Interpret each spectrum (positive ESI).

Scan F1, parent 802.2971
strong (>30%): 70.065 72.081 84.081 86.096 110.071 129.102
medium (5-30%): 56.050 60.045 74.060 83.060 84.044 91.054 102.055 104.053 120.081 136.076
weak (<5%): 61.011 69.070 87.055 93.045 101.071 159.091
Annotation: Low-mass fragments fit 136.076 C8H10NO+, 129.102 C6H13N2O+, 120.081 C8H10N+, 110.071 C5H8N3+, 102.055 C4H8NO2+, 91.054 C7H7+, 86.096 C5H12N+, 84.081 C5H10N+, 84.044 C4H6NO+, 83.060 C4H7N2+, 74.060 C3H8NO+, 72.081 C4H10N+, 70.065 C4H8N+, 60.045 C2H6NO+, 56.050 C3H6N+. tR 370 s.

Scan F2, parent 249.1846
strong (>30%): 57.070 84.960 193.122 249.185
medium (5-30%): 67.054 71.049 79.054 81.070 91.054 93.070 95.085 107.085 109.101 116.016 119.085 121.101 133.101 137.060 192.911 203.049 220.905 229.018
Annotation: Likely formula C16H24O2 ([M+H]+, ion C16H25O2+). (p = 0.82). tR 400 s.
Peak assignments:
57.070: C4H9+
67.054: C5H7+
71.049: C4H7O+
79.054: C6H7+
81.070: C6H9+
91.054: C7H7+
93.070: C7H9+
95.085: C7H11+
107.085: C8H11+
109.101: C8H13+
119.085: C9H11+
121.101: C9H13+
133.101: C10H13+
137.060: C8H9O2+
193.122: C12H17O2+ (C4H8 lost)
249.185: C16H25O2+ precursor

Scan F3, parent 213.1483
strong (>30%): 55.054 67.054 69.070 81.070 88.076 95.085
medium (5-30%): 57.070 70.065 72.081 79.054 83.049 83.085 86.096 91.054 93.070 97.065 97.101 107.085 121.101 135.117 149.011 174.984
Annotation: Low-mass fragments fit 135.117 C10H15+, 121.101 C9H13+, 107.085 C8H11+, 97.101 C7H13+, 97.065 C6H9O+, 95.085 C7H11+, 93.070 C7H9+, 83.085 C6H11+, 83.049 C5H7O+, 81.070 C6H9+, 79.054 C6H7+, 69.070 C5H9+, 67.054 C5H7+, 57.070 C4H9+, 55.054 C4H7+. tR 438 s.

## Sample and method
Acquired on: Q Exactive
Study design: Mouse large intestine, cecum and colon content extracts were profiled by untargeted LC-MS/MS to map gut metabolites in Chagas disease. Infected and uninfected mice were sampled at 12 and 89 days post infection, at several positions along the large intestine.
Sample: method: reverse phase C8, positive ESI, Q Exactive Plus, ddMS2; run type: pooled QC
Data set: Mice GIMap Large-Intestine Positive
